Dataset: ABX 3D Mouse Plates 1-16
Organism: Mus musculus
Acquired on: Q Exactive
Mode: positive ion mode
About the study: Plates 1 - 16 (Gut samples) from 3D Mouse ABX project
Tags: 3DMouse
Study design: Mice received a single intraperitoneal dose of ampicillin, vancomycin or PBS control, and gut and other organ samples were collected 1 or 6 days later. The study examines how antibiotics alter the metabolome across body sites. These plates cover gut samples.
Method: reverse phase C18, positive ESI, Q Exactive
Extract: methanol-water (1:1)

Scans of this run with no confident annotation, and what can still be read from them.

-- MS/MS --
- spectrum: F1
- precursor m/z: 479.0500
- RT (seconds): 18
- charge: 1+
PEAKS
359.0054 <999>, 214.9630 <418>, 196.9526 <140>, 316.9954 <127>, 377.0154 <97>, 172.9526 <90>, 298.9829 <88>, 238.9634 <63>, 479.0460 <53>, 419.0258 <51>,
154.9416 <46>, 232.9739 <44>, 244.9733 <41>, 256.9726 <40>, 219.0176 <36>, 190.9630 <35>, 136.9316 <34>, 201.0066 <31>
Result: Reads as inorganic or metal-containing ion. This scan alone may not settle the call. (p = 0.78)

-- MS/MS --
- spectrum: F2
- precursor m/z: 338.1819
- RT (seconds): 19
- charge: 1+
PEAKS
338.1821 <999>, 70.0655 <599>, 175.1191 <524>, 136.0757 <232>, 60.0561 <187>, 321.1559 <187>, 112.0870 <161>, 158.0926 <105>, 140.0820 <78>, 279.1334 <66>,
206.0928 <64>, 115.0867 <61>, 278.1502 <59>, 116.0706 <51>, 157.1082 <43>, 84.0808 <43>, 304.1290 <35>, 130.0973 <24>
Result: [M+H]+ of C15H23N5O4; a weak lead is Arginyltyrosine, N=C(N)NCCCC(N)C(=O)NC(Cc1ccc(O)cc1)C(=O)O or something close to it. (p = 0.51).
Peak assignments: m/z 70.0655 C4H8N+; m/z 84.0808 C5H10N+; m/z 112.0870 C5H10N3+; m/z 115.0867 C5H11N2O+; m/z 116.0706 C5H10NO2+; m/z 130.0973 C5H12N3O+; m/z 136.0757 C8H10NO+; m/z 140.0820 C6H10N3O+; m/z 157.1082 C6H13N4O+; m/z 158.0926 C6H12N3O2+; m/z 175.1191 C6H15N4O2+; m/z 206.0928 C10H12N3O2+; m/z 278.1502 C14H20N3O3+ (CH4N2O lost); m/z 279.1334 C14H19N2O4+ (CH5N3 lost); m/z 321.1559 C15H21N4O4+ (NH3 lost); m/z 338.1821 C15H24N5O4+ precursor
Candidates for C15H23N5O4 [M+H]+, with the chance of each: Arginyltyrosine, N=C(N)NCCCC(N)C(=O)NC(Cc1ccc(O)cc1)C(=O)O, p=0.25; Kyotorphin, N=C(N)NCCCC(NC(=O)C(N)Cc1ccc(O)cc1)C(=O)O, p=0.10; none of these, p=0.65

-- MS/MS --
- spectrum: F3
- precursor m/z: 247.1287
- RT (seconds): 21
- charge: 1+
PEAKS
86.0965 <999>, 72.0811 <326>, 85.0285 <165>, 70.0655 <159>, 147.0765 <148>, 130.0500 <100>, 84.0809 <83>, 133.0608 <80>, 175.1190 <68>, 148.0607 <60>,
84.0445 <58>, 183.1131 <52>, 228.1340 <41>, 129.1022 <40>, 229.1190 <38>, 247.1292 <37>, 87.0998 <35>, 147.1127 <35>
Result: C10H19N2O5+; most likely C10H18N2O5 as [M+H]+. No structure assigned. Likely class: Carboxylic acids and derivatives. (p = 0.96).
Peak assignments: m/z 70.0655 C4H8N+; m/z 72.0811 C4H10N+; m/z 84.0445 C4H6NO+; m/z 84.0809 C5H10N+; m/z 85.0285 C4H5O2+; m/z 86.0965 C5H12N+; m/z 129.1022 C6H13N2O+; m/z 130.0500 C5H8NO3+; m/z 133.0608 C4H9N2O3+; m/z 147.0765 C5H11N2O3+; m/z 148.0607 C5H10NO4+ (C5H9NO lost); m/z 183.1131 C9H15N2O2+ (CH2O2 + H2O lost); m/z 247.1292 C10H19N2O5+ precursor
Candidates for C10H18N2O5 [M+H]+, with the chance of each: Ile-Asp, CCC(C)C(N)C(=O)NC(CC(=O)O)C(=O)O, p=0.13; Leu-Asp, CC(C)CC(N)C(=O)NC(CC(=O)O)C(=O)O, p=0.11; Asp-Ile, CCC(C)C(NC(=O)C(N)CC(=O)O)C(=O)O, p=0.07; none of these, p=0.69

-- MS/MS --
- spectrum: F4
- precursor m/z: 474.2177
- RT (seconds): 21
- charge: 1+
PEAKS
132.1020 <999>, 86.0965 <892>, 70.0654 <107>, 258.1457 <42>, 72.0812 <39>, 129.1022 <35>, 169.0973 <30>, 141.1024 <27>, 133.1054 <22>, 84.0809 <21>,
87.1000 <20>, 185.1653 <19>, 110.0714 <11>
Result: Small ions: 132.1020 C6H14NO2+, 86.0965 C5H12N+, 70.0654 C4H8N+. Often a marker: 86.0965 (leucine or isoleucine immonium); isomers are possible. Formula candidates: C31H28N3O2+ 0.17.

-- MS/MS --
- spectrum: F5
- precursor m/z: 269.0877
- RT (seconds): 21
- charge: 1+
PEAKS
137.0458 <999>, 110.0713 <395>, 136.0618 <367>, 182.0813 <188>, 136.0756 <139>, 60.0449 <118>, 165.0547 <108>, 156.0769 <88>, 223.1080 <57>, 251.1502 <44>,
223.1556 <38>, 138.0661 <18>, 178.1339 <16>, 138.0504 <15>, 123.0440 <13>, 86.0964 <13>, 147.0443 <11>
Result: Likely Inosine, O=c1nc[nH]c2c1ncn2C1OC(CO)C(O)C1O (C10H12N4O5, [M+H]+). (p = 0.83).
Peak assignments: m/z 60.0449 C2H6NO+; m/z 110.0713 C5H8N3+; m/z 136.0756 C8H10NO+; m/z 137.0458 C5H5N4O+ from *n1cnc2c(=O)nc[nH]c21; m/z 156.0769 C6H10N3O2+; m/z 182.0813 C9H12NO3+ (CHN3O2 lost)
Candidates for C10H12N4O5 [M+H]+, with the chance of each: Inosine, O=c1nc[nH]c2c1ncn2C1OC(CO)C(O)C1O, p=0.83; none of these, p=0.17

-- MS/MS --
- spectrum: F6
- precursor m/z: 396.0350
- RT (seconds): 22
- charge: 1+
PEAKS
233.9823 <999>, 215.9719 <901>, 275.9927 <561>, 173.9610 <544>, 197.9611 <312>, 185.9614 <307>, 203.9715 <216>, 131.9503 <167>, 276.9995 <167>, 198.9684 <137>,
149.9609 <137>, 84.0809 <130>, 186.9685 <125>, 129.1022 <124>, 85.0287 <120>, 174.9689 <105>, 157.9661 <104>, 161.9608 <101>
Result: Reads as inorganic or metal-containing ion. (p = 0.80)

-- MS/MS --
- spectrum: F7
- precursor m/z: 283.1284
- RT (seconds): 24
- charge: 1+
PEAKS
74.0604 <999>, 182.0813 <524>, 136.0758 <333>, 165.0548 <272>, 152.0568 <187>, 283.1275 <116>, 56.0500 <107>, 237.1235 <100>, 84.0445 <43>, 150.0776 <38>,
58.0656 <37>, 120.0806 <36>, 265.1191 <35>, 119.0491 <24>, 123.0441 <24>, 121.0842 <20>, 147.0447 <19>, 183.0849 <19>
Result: Likely Thr-Tyr, CC(O)C(N)C(=O)NC(Cc1ccc(O)cc1)C(=O)O or a close isomer (C13H18N2O5, [M+H]+). (p = 0.76).
Peak assignments: m/z 56.0500 C3H6N+; m/z 74.0604 C3H8NO+; m/z 84.0445 C4H6NO+; m/z 136.0758 C8H10NO+; m/z 165.0548 C9H9O3+; m/z 182.0813 C9H12NO3+; m/z 237.1235 C12H17N2O3+ (CH2O2 lost); m/z 283.1275 C13H19N2O5+ precursor
Candidates for C13H18N2O5 [M+H]+, with the chance of each: Thr-Tyr, CC(O)C(N)C(=O)NC(Cc1ccc(O)cc1)C(=O)O, p=0.76; none of these, p=0.24

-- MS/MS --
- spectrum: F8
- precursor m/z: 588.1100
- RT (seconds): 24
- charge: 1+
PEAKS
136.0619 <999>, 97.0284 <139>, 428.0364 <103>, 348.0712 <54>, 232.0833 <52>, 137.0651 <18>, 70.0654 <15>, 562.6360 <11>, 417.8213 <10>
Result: Likely CCOC1OC(COP(=O)(O)OP(=O)(O)OCC2OC(n3cnc4c(N)ncnc43)C(O)C2O)C(O)C1O or a close isomer (C17H27N5O14P2, [M+H]+). (p = 0.70).
Peak assignments: m/z 97.0284 C5H5O2+; m/z 136.0619 C5H6N5+; m/z 232.0833 C10H10N5O2+
Candidates for C17H27N5O14P2 [M+H]+, with the chance of each: CCOC1OC(COP(=O)(O)OP(=O)(O)OCC2OC(n3cnc4c(N)ncnc43)C(O)C2O)C(O)C1O, p=0.70; none of these, p=0.30

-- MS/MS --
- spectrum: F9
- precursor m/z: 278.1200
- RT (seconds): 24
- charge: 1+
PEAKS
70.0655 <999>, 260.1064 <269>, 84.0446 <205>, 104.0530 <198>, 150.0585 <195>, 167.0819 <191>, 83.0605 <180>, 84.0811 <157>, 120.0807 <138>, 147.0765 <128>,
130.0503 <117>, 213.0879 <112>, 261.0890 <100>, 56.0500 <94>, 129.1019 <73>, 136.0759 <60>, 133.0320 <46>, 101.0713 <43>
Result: Small ions: 136.0759 C8H10NO+, 120.0807 C8H10N+, 84.0811 C5H10N+, 84.0446 C4H6NO+, 70.0655 C4H8N+, 56.0500 C3H6N+. Often a marker: 84.0811 (lysine or pipecolate immonium), 84.0446 (glutamate or glutamine fragment), 70.0655 (proline immonium); isomers are possible. Formula candidates: C15H20NO2S+ 0.15.

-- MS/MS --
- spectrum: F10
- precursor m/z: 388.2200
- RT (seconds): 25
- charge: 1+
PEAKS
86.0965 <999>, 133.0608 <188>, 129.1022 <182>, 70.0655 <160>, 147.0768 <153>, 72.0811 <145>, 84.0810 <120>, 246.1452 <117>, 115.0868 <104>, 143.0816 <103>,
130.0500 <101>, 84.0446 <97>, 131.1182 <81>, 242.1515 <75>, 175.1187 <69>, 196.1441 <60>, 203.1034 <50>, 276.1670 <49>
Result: [M+H]+ of C16H29N5O6; a weak lead is Gln-Leu-Gln, CC(C)CC(NC(=O)C(N)CCC(N)=O)C(=O)NC(CCC(N)=O)C(=O)O or something close to it. (p = 0.51).
Peak assignments: m/z 70.0655 C4H8N+; m/z 72.0811 C4H10N+; m/z 84.0446 C4H6NO+; m/z 84.0810 C5H10N+; m/z 86.0965 C5H12N+; m/z 115.0868 C5H11N2O+; m/z 129.1022 C6H13N2O+; m/z 130.0500 C5H8NO3+; m/z 131.1182 C6H15N2O+; m/z 133.0608 C4H9N2O3+; m/z 143.0816 C6H11N2O2+; m/z 147.0768 C5H11N2O3+; m/z 175.1187 C6H15N4O2+; m/z 196.1441 C10H18N3O+; m/z 203.1034 C8H15N2O4+; m/z 246.1452 C10H20N3O4+; m/z 276.1670 C10H22N5O4+
Candidates for C16H29N5O6 [M+H]+, with the chance of each: Gln-Leu-Gln, CC(C)CC(NC(=O)C(N)CCC(N)=O)C(=O)NC(CCC(N)=O)C(=O)O, p=0.14; none of these, p=0.86

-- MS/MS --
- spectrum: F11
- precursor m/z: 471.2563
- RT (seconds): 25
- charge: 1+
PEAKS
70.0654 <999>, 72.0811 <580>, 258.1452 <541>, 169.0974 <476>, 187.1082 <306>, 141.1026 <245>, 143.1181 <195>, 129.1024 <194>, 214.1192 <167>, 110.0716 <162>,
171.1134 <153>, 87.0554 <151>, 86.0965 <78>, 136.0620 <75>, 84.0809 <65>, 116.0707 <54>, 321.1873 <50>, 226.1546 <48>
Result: C20H35N6O7+; most likely C20H34N6O7 as [M+H]+. No structure assigned. (p = 0.87).
Peak assignments: m/z 70.0654 C4H8N+; m/z 72.0811 C4H10N+; m/z 84.0809 C5H10N+; m/z 86.0965 C5H12N+; m/z 87.0554 C3H7N2O+; m/z 110.0716 C5H8N3+; m/z 116.0707 C5H10NO2+; m/z 129.1024 C6H13N2O+; m/z 136.0620 C5H6N5+; m/z 141.1026 C7H13N2O+; m/z 143.1181 C7H15N2O+; m/z 169.0974 C8H13N2O2+; m/z 171.1134 C8H15N2O2+; m/z 187.1082 C8H15N2O3+; m/z 214.1192 C9H16N3O3+; m/z 226.1546 C11H20N3O2+; m/z 258.1452 C11H20N3O4+; m/z 321.1873 C11H25N6O5+

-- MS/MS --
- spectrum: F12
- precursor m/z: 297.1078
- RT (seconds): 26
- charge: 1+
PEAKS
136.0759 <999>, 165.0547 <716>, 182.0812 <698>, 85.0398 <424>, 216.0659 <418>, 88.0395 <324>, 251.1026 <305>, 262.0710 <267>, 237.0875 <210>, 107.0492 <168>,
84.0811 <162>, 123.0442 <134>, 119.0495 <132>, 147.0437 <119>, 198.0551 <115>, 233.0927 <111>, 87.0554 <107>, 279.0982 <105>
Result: Likely Aspartyltyrosine, NC(CC(=O)O)C(=O)NC(Cc1ccc(O)cc1)C(=O)O or a close isomer (C13H16N2O6, [M+H]+). (p = 0.72).
Peak assignments: m/z 84.0811 C5H10N+; m/z 85.0398 C3H5N2O+; m/z 87.0554 C3H7N2O+; m/z 88.0395 C3H6NO2+; m/z 107.0492 C7H7O+; m/z 119.0495 C8H7O+; m/z 123.0442 C7H7O2+; m/z 136.0759 C8H10NO+; m/z 147.0437 C9H7O2+; m/z 165.0547 C9H9O3+; m/z 182.0812 C9H12NO3+; m/z 198.0551 C12H8NO2+ (CH9NO4 lost); m/z 216.0659 C12H10NO3+ (CH7NO3 lost); m/z 233.0927 C12H13N2O3+ (CH2O2 + H2O lost); m/z 237.0875 C11H13N2O4+ (C2H4O2 lost); m/z 251.1026 C12H15N2O4+ (CH2O2 lost); m/z 262.0710 C13H12NO5+ (H2O + NH3 lost); m/z 279.0982 C13H15N2O5+ (H2O lost)
Candidates for C13H16N2O6 [M+H]+, with the chance of each: Aspartyltyrosine, NC(CC(=O)O)C(=O)NC(Cc1ccc(O)cc1)C(=O)O, p=0.72; NC(CC(=O)NC(Cc1ccc(O)cc1)C(=O)O)C(=O)O, p=0.04; none of these, p=0.24

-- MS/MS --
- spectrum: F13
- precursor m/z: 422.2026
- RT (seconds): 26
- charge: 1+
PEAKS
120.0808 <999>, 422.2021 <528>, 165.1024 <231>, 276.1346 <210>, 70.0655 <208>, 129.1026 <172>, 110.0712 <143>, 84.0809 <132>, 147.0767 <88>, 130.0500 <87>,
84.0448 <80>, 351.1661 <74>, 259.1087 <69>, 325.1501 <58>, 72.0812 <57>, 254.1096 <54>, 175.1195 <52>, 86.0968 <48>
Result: Likely Phe-Gln-Gln, NC(=O)CCC(NC(=O)C(CCC(N)=O)NC(=O)C(N)Cc1ccccc1)C(=O)O or a close isomer (C19H27N5O6, [M+H]+). (p = 0.75).
Peak assignments: m/z 70.0655 C4H8N+; m/z 72.0812 C4H10N+; m/z 84.0448 C4H6NO+; m/z 84.0809 C5H10N+; m/z 86.0968 C5H12N+; m/z 110.0712 C5H8N3+; m/z 120.0808 C8H10N+; m/z 129.1026 C6H13N2O+; m/z 130.0500 C5H8NO3+; m/z 147.0767 C5H11N2O3+; m/z 165.1024 C9H13N2O+; m/z 175.1195 C6H15N4O2+; m/z 254.1096 C6H16N5O6+; m/z 259.1087 C14H15N2O3+; m/z 276.1346 C14H18N3O3+; m/z 325.1501 C14H21N4O5+ (C5H7NO lost); m/z 351.1661 C16H23N4O5+ (C3H5NO lost); m/z 422.2021 C19H28N5O6+ precursor
Candidates for C19H27N5O6 [M+H]+, with the chance of each: Phe-Gln-Gln, NC(=O)CCC(NC(=O)C(CCC(N)=O)NC(=O)C(N)Cc1ccccc1)C(=O)O, p=0.75; none of these, p=0.25

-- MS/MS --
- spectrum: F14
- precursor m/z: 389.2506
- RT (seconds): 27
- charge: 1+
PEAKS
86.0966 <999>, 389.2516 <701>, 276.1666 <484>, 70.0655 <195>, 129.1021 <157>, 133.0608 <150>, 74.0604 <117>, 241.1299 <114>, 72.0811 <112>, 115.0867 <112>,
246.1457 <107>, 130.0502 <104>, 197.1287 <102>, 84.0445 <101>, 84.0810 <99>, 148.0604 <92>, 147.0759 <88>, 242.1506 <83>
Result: Tentative composition C16H33N6O5+. (p = 0.62).
Peak assignments: m/z 70.0655 C4H8N+; m/z 72.0811 C4H10N+; m/z 74.0604 C3H8NO+; m/z 84.0445 C4H6NO+; m/z 84.0810 C5H10N+; m/z 86.0966 C5H12N+; m/z 115.0867 C5H11N2O+; m/z 129.1021 C6H13N2O+; m/z 130.0502 C5H8NO3+; m/z 133.0608 C4H9N2O3+; m/z 147.0759 C5H11N2O3+; m/z 148.0604 C5H10NO4+; m/z 197.1287 C10H17N2O2+; m/z 241.1299 C10H17N4O3+; m/z 242.1506 C11H20N3O3+; m/z 246.1457 C10H20N3O4+; m/z 276.1666 C10H22N5O4+; m/z 389.2516 C16H33N6O5+ precursor

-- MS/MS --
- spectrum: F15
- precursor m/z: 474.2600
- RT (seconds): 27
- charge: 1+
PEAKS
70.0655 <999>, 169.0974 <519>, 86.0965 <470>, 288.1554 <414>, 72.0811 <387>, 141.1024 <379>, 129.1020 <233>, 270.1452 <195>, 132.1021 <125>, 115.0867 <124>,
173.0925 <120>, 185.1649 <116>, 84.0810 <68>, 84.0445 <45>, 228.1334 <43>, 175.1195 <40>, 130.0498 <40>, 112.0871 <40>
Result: C25H36N3O6+; most likely C25H35N3O6 as [M+H]+. No structure assigned. This scan alone may not settle the call. (p = 0.71).
Peak assignments: m/z 70.0655 C4H8N+; m/z 72.0811 C4H10N+; m/z 84.0445 C4H6NO+; m/z 84.0810 C5H10N+; m/z 86.0965 C5H12N+; m/z 112.0871 C5H10N3+; m/z 115.0867 C5H11N2O+; m/z 129.1020 C6H13N2O+; m/z 130.0498 C5H8NO3+; m/z 132.1021 C6H14NO2+; m/z 141.1024 C7H13N2O+; m/z 169.0974 C8H13N2O2+; m/z 173.0925 C7H13N2O3+; m/z 185.1649 C10H21N2O+; m/z 228.1334 C10H18N3O3+; m/z 270.1452 C12H20N3O4+; m/z 288.1554 C12H22N3O5+
Candidates for C25H35N3O6 [M+H]+, with the chance of each: CC(C)N(CC(O)COc1ccc(CC(N)=O)cc1)CC(O)COc1ccc(CC(N)=O)cc1, p=0.28; none of these, p=0.72

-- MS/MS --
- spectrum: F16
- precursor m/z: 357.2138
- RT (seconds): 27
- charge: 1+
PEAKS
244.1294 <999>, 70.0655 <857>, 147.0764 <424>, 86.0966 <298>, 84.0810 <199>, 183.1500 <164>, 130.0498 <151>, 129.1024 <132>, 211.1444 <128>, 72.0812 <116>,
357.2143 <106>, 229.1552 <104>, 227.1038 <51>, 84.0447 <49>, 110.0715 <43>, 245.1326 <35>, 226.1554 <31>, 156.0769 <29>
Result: [M+H]+ of C16H28N4O5; a weak lead is Ile-Pro-Gln, CCC(C)C(N)C(=O)N1CCCC1C(=O)NC(CCC(N)=O)C(=O)O or something close to it. (p = 0.52).
Peak assignments: m/z 70.0655 C4H8N+; m/z 72.0812 C4H10N+; m/z 84.0447 C4H6NO+; m/z 84.0810 C5H10N+; m/z 86.0966 C5H12N+; m/z 110.0715 C5H8N3+; m/z 129.1024 C6H13N2O+; m/z 130.0498 C5H8NO3+; m/z 147.0764 C5H11N2O3+; m/z 183.1500 C10H19N2O+; m/z 211.1444 C11H19N2O2+; m/z 229.1552 C11H21N2O3+; m/z 244.1294 C10H18N3O4+; m/z 357.2143 C16H29N4O5+ precursor
Candidates for C16H28N4O5 [M+H]+, with the chance of each: Leu-Pro-Gln, CC(C)CC(N)C(=O)N1CCCC1C(=O)NC(CCC(N)=O)C(=O)O, p=0.24; Ile-Pro-Gln, CCC(C)C(N)C(=O)N1CCCC1C(=O)NC(CCC(N)=O)C(=O)O, p=0.15; none of these, p=0.61

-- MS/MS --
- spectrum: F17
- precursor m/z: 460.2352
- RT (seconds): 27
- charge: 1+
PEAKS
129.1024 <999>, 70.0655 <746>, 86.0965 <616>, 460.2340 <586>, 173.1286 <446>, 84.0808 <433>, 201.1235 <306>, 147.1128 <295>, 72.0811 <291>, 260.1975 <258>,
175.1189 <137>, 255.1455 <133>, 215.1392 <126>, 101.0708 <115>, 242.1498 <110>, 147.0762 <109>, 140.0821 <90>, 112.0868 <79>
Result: Tentative composition C20H32N6NaO5+. What was isolated is the M+1 isotope of that ion. (p = 0.52)

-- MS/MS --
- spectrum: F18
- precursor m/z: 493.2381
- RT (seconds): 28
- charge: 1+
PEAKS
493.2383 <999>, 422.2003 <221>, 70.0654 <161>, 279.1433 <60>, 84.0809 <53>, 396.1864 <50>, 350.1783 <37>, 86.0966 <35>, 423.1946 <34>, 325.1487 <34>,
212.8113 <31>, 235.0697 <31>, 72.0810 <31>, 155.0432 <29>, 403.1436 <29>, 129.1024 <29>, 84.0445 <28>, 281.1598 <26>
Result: C20H34N6NaO7+; most likely C20H34N6O7 as [M+Na]+. No structure assigned. Likely class: Polypeptides. This scan alone may not settle the call. (p = 0.84).
Peak assignments: m/z 70.0654 C4H8N+; m/z 72.0810 C4H10N+; m/z 84.0445 C4H6NO+; m/z 84.0809 C5H10N+; m/z 86.0966 C5H12N+; m/z 129.1024 C6H13N2O+; m/z 155.0432 C4H8N2NaO3+; m/z 281.1598 C12H25O7+; m/z 325.1487 C12H22N4NaO5+; m/z 422.2003 C17H29N5NaO6+ (C3H5NO lost); m/z 493.2383 C20H34N6NaO7+ precursor

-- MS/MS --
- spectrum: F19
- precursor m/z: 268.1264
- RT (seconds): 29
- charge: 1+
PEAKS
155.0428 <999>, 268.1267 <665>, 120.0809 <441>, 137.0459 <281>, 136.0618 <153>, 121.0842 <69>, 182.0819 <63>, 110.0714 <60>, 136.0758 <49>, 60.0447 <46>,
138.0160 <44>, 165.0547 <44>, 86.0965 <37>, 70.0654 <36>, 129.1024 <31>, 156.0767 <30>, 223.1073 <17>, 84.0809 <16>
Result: C10H19N3NaO4+; most likely C10H19N3O4 as [M+Na]+. No structure assigned. (p = 0.82).
Peak assignments: m/z 60.0447 C2H6NO+; m/z 110.0714 C5H8N3+; m/z 120.0809 C8H10N+; m/z 136.0758 C8H10NO+; m/z 138.0160 C4H5NNaO3+; m/z 155.0428 C4H8N2NaO3+; m/z 165.0547 C9H9O3+; m/z 182.0819 C9H12NO3+ (CH7N2NaO lost); m/z 268.1267 C10H19N3NaO4+ precursor

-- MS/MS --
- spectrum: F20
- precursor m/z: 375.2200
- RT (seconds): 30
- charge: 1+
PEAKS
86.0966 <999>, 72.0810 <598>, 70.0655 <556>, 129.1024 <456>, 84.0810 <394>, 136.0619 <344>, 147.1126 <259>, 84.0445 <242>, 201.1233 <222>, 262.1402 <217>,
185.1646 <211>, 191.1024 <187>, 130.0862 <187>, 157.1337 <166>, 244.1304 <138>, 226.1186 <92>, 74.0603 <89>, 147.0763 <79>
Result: Small ions: 157.1337 C8H17N2O+, 147.1126 C6H15N2O2+, 147.0763 C5H11N2O3+, 136.0619 C5H6N5+, 130.0862 C6H12NO2+, 129.1024 C6H13N2O+, 86.0966 C5H12N+, 84.0810 C5H10N+, 84.0445 C4H6NO+, 74.0603 C3H8NO+, 72.0810 C4H10N+, 70.0655 C4H8N+. Often a marker: 136.0619 (protonated adenine), 86.0966 (leucine or isoleucine immonium), 84.0810 (lysine or pipecolate immonium); isomers are possible.

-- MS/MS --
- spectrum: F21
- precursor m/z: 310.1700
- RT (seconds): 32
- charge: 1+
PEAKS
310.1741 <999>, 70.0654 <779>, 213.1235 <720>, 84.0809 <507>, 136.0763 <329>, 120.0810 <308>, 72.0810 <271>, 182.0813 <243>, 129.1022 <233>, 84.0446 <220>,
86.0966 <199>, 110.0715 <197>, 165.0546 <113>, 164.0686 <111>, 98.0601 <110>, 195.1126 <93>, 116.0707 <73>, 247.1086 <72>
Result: Small ions: 136.0763 C8H10NO+, 129.1022 C6H13N2O+, 120.0810 C8H10N+, 116.0707 C5H10NO2+, 110.0715 C5H8N3+, 98.0601 C5H8NO+, 86.0966 C5H12N+, 84.0809 C5H10N+, 84.0446 C4H6NO+, 72.0810 C4H10N+, 70.0654 C4H8N+. Often a marker: 136.0763 (tyrosine immonium), 120.0810 (phenylalanine immonium), 110.0715 (histidine immonium); isomers are possible.

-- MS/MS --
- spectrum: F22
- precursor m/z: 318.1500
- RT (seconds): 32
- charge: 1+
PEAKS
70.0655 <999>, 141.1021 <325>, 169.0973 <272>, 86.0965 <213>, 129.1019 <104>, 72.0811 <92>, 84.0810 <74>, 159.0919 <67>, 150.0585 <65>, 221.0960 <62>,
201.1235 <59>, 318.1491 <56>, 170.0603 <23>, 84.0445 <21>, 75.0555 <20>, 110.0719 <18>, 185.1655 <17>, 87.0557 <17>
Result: Small ions: 169.0973 C8H13N2O2+, 159.0919 C10H11N2+, 141.1021 C7H13N2O+, 86.0965 C5H12N+, 84.0810 C5H10N+, 72.0811 C4H10N+, 70.0655 C4H8N+. Often a marker: 86.0965 (leucine or isoleucine immonium), 70.0655 (proline immonium); isomers are possible.

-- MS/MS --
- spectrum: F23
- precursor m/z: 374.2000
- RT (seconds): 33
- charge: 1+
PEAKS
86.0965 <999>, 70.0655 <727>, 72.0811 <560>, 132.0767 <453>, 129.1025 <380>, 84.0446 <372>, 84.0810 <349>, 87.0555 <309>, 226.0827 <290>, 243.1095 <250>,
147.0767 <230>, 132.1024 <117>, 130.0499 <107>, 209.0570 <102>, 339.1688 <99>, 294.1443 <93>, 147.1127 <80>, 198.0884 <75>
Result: Small ions: 147.1127 C6H15N2O2+, 147.0767 C5H11N2O3+, 132.1024 C6H14NO2+, 130.0499 C5H8NO3+, 129.1025 C6H13N2O+, 87.0555 C3H7N2O+, 86.0965 C5H12N+, 84.0810 C5H10N+, 84.0446 C4H6NO+, 72.0811 C4H10N+, 70.0655 C4H8N+. Often a marker: 86.0965 (leucine or isoleucine immonium), 84.0810 (lysine or pipecolate immonium), 84.0446 (glutamate or glutamine fragment); isomers are possible.

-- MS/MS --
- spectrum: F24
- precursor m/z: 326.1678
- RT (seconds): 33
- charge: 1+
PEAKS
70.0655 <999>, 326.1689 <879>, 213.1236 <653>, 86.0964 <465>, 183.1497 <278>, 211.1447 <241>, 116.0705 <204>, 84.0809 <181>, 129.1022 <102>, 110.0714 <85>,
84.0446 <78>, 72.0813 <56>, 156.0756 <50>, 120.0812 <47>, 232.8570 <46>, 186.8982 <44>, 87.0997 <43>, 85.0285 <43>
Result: [M+Na]+ of C13H25N3O5; a weak lead is Ile-Thr-Ala, CCC(C)C(N)C(=O)NC(C(=O)NC(C)C(=O)O)C(C)O or something close to it. Another ion of the same compound would help confirm this. (p = 0.51).
Peak assignments: m/z 70.0655 C4H8N+; m/z 72.0813 C4H10N+; m/z 84.0446 C4H6NO+; m/z 84.0809 C5H10N+; m/z 85.0285 C4H5O2+; m/z 86.0964 C5H12N+; m/z 110.0714 C5H8N3+; m/z 116.0705 C5H10NO2+; m/z 120.0812 C8H10N+; m/z 129.1022 C6H13N2O+; m/z 183.1497 C10H19N2O+; m/z 211.1447 C11H19N2O2+; m/z 213.1236 C10H17N2O3+; m/z 326.1689 C13H25N3NaO5+ precursor

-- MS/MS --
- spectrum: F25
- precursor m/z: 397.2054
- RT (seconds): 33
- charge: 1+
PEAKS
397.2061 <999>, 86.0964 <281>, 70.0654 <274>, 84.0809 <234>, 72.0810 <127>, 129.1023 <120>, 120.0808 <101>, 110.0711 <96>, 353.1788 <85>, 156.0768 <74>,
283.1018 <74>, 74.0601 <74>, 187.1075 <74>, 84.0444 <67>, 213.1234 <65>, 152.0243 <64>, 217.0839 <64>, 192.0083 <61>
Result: Tentative composition C16H30N4NaO6+. (p = 0.62).
Peak assignments: m/z 70.0654 C4H8N+; m/z 72.0810 C4H10N+; m/z 74.0601 C3H8NO+; m/z 84.0444 C4H6NO+; m/z 84.0809 C5H10N+; m/z 86.0964 C5H12N+; m/z 110.0711 C5H8N3+; m/z 120.0808 C8H10N+; m/z 129.1023 C6H13N2O+; m/z 156.0768 C6H10N3O2+; m/z 187.1075 C8H15N2O3+; m/z 213.1234 C10H17N2O3+; m/z 217.0839 C11H14NaO3+; m/z 283.1018 C9H16N4NaO5+; m/z 353.1788 C14H26N4NaO5+ (C2H4O lost); m/z 397.2061 C16H30N4NaO6+ precursor
